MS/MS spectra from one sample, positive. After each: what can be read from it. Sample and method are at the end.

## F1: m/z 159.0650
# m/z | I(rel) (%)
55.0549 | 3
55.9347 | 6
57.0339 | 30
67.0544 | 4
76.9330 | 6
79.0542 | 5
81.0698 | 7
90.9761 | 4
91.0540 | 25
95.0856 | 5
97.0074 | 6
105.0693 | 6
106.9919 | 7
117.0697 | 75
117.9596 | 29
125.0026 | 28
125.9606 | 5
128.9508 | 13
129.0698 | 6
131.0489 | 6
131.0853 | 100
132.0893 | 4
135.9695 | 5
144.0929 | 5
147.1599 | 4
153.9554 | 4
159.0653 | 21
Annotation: Ion formula probably C7H11O4+. This scan alone may not settle the call. Observed at 4.1 min.

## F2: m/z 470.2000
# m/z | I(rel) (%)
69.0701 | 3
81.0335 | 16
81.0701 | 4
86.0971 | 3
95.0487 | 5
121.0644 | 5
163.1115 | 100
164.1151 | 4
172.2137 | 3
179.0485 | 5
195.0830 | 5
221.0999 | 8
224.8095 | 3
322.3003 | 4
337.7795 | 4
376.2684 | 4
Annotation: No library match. No confident formula. Fragments with one fitting formula: 163.1115 C11H15O+, 81.0335 C5H5O+. Observed at 4.1 min.

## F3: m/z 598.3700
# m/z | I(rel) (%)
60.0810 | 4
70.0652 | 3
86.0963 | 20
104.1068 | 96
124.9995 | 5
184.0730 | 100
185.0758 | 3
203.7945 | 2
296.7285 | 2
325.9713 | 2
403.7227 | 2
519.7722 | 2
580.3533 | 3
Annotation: Ion C28H57NO10P+, likely [M+H]+ of C28H56NO10P; structure open. Likely class: Glycerophospholipids. (p = 0.79). Observed at 4.2 min.
Peak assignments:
- m/z 86.0963 C5H12N+
- m/z 104.1068 C5H14NO+
- m/z 124.9995 C2H6O4P+
- m/z 184.0730 C5H15NO4P+

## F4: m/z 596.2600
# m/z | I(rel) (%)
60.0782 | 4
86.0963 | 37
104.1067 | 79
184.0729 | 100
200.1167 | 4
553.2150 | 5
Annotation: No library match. No confident formula. Fragments with one fitting formula: 104.1067 C5H14NO+, 86.0963 C5H12N+. Often a marker: 104.1067 (choline); isomers are possible. Observed at 4.2 min.

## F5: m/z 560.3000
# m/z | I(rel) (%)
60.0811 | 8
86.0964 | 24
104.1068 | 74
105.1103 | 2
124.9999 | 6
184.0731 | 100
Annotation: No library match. No confident formula. Fragments with one fitting formula: 104.1068 C5H14NO+, 86.0964 C5H12N+, 60.0811 C3H10N+. Often a marker: 104.1068 (choline); isomers are possible. Observed at 4.2 min.

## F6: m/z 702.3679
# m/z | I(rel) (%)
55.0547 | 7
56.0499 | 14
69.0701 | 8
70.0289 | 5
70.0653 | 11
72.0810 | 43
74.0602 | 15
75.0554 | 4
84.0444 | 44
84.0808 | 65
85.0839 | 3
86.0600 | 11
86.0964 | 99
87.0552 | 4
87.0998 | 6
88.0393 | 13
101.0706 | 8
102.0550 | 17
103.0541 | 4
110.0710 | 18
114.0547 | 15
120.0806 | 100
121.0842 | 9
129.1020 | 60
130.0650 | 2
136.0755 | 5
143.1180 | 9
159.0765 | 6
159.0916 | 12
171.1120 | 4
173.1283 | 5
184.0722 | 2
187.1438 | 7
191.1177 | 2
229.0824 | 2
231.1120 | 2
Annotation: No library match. No confident formula. Fragments with one fitting formula: 159.0916 C10H11N2+, 159.0765 C6H11N2O3+, 143.1180 C7H15N2O+, 136.0755 C8H10NO+, 129.1020 C6H13N2O+, 120.0806 C8H10N+, 114.0547 C5H8NO2+, 110.0710 C5H8N3+, 102.0550 C4H8NO2+, 101.0706 C4H9N2O+, 88.0393 C3H6NO2+, 86.0964 C5H12N+, 86.0600 C4H8NO+, 84.0808 C5H10N+, 84.0444 C4H6NO+, 74.0602 C3H8NO+, 72.0810 C4H10N+, 70.0653 C4H8N+, 69.0701 C5H9+, 56.0499 C3H6N+, 55.0547 C4H7+. Often a marker: 120.0806 (phenylalanine immonium), 110.0710 (histidine immonium), 84.0808 (lysine or pipecolate immonium); isomers are possible. Observed at 4.2 min.

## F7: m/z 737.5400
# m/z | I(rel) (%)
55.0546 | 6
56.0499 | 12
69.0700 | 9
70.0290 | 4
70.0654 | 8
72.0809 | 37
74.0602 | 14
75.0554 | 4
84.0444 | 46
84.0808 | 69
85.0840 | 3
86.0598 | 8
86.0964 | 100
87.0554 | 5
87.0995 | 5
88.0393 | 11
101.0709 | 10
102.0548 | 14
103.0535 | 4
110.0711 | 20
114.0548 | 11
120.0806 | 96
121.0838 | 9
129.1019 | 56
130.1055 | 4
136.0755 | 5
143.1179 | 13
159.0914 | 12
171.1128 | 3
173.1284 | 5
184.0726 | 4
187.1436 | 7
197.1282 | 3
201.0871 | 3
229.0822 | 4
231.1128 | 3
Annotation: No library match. Ranked ion formulas (unconfirmed): C40H73N4O8+ (score 0.34, explains 100%). Fragments with one fitting formula: 159.0914 C10H11N2+, 143.1179 C7H15N2O+, 136.0755 C8H10NO+, 129.1019 C6H13N2O+, 120.0806 C8H10N+, 114.0548 C5H8NO2+, 110.0711 C5H8N3+, 102.0548 C4H8NO2+, 101.0709 C4H9N2O+, 88.0393 C3H6NO2+, 86.0964 C5H12N+, 86.0598 C4H8NO+, 84.0808 C5H10N+, 84.0444 C4H6NO+, 74.0602 C3H8NO+, 72.0809 C4H10N+, 70.0654 C4H8N+, 69.0700 C5H9+, 56.0499 C3H6N+, 55.0546 C4H7+. Often a marker: 120.0806 (phenylalanine immonium), 110.0711 (histidine immonium), 84.0808 (lysine or pipecolate immonium); isomers are possible. Observed at 4.2 min.

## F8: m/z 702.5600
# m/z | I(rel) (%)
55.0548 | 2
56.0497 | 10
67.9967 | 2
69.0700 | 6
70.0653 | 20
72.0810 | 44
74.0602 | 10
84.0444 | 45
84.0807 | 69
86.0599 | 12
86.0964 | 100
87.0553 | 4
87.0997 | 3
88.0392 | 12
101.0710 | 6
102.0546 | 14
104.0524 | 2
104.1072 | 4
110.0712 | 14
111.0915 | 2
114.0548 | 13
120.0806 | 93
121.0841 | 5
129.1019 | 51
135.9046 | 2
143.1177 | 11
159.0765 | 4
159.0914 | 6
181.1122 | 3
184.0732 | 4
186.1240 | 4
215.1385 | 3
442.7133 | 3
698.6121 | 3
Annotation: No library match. No confident formula. Fragments with one fitting formula: 159.0914 C10H11N2+, 143.1177 C7H15N2O+, 129.1019 C6H13N2O+, 120.0806 C8H10N+, 114.0548 C5H8NO2+, 110.0712 C5H8N3+, 102.0546 C4H8NO2+, 101.0710 C4H9N2O+, 88.0392 C3H6NO2+, 86.0964 C5H12N+, 86.0599 C4H8NO+, 84.0807 C5H10N+, 84.0444 C4H6NO+, 74.0602 C3H8NO+, 72.0810 C4H10N+, 70.0653 C4H8N+, 69.0700 C5H9+, 56.0497 C3H6N+. Often a marker: 120.0806 (phenylalanine immonium), 84.0807 (lysine or pipecolate immonium), 84.0444 (glutamate or glutamine fragment); isomers are possible. Observed at 4.2 min.

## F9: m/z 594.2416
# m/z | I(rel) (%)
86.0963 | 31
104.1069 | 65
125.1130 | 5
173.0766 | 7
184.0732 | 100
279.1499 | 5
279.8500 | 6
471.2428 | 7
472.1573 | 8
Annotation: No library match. No confident formula. Fragments with one fitting formula: 104.1069 C5H14NO+, 86.0963 C5H12N+. Often a marker: 104.1069 (choline); isomers are possible. Observed at 4.3 min.

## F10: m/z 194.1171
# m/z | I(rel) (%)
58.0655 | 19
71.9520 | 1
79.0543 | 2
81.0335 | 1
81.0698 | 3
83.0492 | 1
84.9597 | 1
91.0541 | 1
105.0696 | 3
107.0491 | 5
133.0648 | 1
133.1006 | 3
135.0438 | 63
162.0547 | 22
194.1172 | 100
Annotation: Tentatively (4-carboxyphenyl)methyl-trimethylazanium, C[N+](C)(C)Cc1ccc(C(=O)O)cc1 (C11H16NO2, [M]+). (p = 0.54). Observed at 4.3 min.
Peak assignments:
- m/z 58.0655 C3H8N+ loss of C8H8O2
- m/z 81.0698 C6H9+ loss of C5H7NO2
- m/z 105.0696 C8H9+ loss of C3H7NO2
- m/z 107.0491 C7H7O+ loss of C4H9NO
- m/z 133.1006 C10H13+ loss of CH3NO2
- m/z 135.0438 C8H7O2+ loss of C3H9N
- m/z 194.1172 precursor
Structure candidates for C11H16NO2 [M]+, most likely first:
- (4-carboxyphenyl)methyl-trimethylazanium, C[N+](C)(C)Cc1ccc(C(=O)O)cc1, p=54%
- (3-carboxyphenyl)methyl-trimethylazanium, C[N+](C)(C)Cc1cccc(C(=O)O)c1, p=6%
- other, p=40%

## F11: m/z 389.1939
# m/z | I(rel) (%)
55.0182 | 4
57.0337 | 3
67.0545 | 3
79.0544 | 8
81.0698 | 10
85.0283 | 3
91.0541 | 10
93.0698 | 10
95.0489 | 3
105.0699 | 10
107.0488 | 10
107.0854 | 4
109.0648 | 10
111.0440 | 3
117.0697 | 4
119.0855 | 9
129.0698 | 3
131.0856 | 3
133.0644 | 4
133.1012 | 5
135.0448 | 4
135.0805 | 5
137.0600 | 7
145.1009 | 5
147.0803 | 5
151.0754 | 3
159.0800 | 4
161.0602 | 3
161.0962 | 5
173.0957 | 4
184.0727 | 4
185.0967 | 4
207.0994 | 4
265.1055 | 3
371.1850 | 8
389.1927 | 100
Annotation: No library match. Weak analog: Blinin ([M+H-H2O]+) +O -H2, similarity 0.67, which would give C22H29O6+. Ranked ion formulas (unconfirmed): C22H29O6+ (score 0.89, explains 92%). If C22H29O6+: assigned ions: 371.1850 C22H27O5+, 265.1055 C14H17O5+, 185.0967 C13H13O+, 173.0957 C12H13O+, 161.0962 C11H13O+, 161.0602 C10H9O2+, 159.0800 C11H11O+, 151.0754 C9H11O2+, 147.0803 C10H11O+, 145.1009 C11H13+, 137.0600 C8H9O2+, 135.0805 C9H11O+, 135.0448 C8H7O2+, 133.1012 C10H13+, 133.0644 C9H9O+, 131.0856 C10H11+, 129.0698 C10H9+, 119.0855 C9H11+, 117.0697 C9H9+, 111.0440 C6H7O2+, 109.0648 C7H9O+, 107.0854 C8H11+, 107.0488 C7H7O+, 105.0699 C8H9+, 95.0489 C6H7O+, 93.0698 C7H9+, 91.0541 C7H7+, 85.0283 C4H5O2+, 81.0698 C6H9+, 79.0544 C6H7+, 67.0545 C5H7+, 57.0337 C3H5O+, 55.0182 C3H3O+. Observed at 4.3 min.

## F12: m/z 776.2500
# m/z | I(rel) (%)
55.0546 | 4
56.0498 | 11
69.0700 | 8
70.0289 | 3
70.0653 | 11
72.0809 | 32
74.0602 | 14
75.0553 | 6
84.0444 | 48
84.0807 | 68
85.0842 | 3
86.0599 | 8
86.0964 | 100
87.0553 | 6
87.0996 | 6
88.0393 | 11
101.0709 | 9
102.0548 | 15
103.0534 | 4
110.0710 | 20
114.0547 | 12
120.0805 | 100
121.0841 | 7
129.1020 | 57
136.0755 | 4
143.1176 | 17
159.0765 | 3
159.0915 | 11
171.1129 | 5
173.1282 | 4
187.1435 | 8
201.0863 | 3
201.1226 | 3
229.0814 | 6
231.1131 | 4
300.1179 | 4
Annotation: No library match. No confident formula. Fragments with one fitting formula: 171.1129 C8H15N2O2+, 159.0915 C10H11N2+, 143.1176 C7H15N2O+, 129.1020 C6H13N2O+, 120.0805 C8H10N+, 114.0547 C5H8NO2+, 110.0710 C5H8N3+, 102.0548 C4H8NO2+, 101.0709 C4H9N2O+, 88.0393 C3H6NO2+, 87.0553 C3H7N2O+, 86.0964 C5H12N+, 86.0599 C4H8NO+, 84.0807 C5H10N+, 84.0444 C4H6NO+, 75.0553 C2H7N2O+, 74.0602 C3H8NO+, 72.0809 C4H10N+, 70.0653 C4H8N+, 69.0700 C5H9+, 56.0498 C3H6N+. Often a marker: 120.0805 (phenylalanine immonium), 110.0710 (histidine immonium), 84.0807 (lysine or pipecolate immonium); isomers are possible. Observed at 4.3 min.

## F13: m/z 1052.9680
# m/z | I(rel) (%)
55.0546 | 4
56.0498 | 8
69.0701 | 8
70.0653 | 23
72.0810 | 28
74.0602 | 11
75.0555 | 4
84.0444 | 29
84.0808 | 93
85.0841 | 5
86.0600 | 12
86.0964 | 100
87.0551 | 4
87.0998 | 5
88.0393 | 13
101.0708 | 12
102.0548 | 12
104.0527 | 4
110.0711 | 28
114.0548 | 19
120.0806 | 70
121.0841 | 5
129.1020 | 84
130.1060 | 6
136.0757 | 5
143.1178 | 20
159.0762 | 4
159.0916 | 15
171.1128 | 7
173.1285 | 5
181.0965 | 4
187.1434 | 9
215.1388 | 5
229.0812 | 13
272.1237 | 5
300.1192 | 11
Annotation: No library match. No confident formula. Fragments with one fitting formula: 171.1128 C8H15N2O2+, 159.0916 C10H11N2+, 143.1178 C7H15N2O+, 136.0757 C8H10NO+, 129.1020 C6H13N2O+, 120.0806 C8H10N+, 114.0548 C5H8NO2+, 110.0711 C5H8N3+, 102.0548 C4H8NO2+, 101.0708 C4H9N2O+, 88.0393 C3H6NO2+, 86.0964 C5H12N+, 86.0600 C4H8NO+, 84.0808 C5H10N+, 84.0444 C4H6NO+, 74.0602 C3H8NO+, 72.0810 C4H10N+, 70.0653 C4H8N+, 69.0701 C5H9+, 56.0498 C3H6N+. Often a marker: 120.0806 (phenylalanine immonium), 110.0711 (histidine immonium), 86.0964 (leucine or isoleucine immonium); isomers are possible. Observed at 4.3 min.

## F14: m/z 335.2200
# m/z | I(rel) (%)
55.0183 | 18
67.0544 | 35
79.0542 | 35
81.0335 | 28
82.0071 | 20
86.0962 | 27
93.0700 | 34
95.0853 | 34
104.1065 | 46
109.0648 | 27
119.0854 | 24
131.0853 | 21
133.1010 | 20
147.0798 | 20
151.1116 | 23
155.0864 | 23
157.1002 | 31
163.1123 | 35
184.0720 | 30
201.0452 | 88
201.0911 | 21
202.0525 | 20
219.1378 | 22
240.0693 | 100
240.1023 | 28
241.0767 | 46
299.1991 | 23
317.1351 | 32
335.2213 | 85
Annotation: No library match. No confident formula. Mass differences fit 2 H2O to 299.1991. Fragments with one fitting formula: 151.1116 C10H15O+, 133.1010 C10H13+, 131.0853 C10H11+, 119.0854 C9H11+, 109.0648 C7H9O+, 104.1065 C5H14NO+, 95.0853 C7H11+, 93.0700 C7H9+, 86.0962 C5H12N+, 81.0335 C5H5O+, 79.0542 C6H7+, 67.0544 C5H7+, 55.0183 C3H3O+. Often a marker: 104.1065 (choline); isomers are possible. Observed at 4.3 min.

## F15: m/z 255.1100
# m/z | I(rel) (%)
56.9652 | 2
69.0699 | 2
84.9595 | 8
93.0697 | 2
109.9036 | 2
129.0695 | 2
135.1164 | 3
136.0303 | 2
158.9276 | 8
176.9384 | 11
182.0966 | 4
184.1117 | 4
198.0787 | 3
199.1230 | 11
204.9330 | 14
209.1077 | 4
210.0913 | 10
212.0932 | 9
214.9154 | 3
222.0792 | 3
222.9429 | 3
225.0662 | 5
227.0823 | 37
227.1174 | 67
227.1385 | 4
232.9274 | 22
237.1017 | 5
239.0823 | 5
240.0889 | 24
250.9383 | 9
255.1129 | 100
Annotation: Ion formula probably C15H15N2O2+. (p = 0.76). Observed at 4.3 min.
Peak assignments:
- m/z 182.0966 C13H12N+ loss of C2H3NO2
- m/z 184.1117 C13H14N+ loss of C2HNO2
- m/z 199.1230 C13H15N2+ loss of C2O2
- m/z 209.1077 C14H13N2+ loss of CH2O2
- m/z 210.0913 C14H12NO+ loss of CH3NO
- m/z 212.0932 C13H12N2O+•
- m/z 225.0662 C13H9N2O2+ loss of C2H6
- m/z 227.1174 C14H15N2O+ loss of CO
- m/z 237.1017 C15H13N2O+ loss of H2O
- m/z 240.0889 C14H12N2O2+•
- m/z 255.1129 precursor

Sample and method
Sample origin: Mus musculus
MS platform: Q Exactive
Preparation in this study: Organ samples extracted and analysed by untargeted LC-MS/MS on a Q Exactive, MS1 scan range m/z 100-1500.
Sample metadata: sex: female
Project: ABX 3D Mouse Plates 22-28
Keywords: 3DMouse
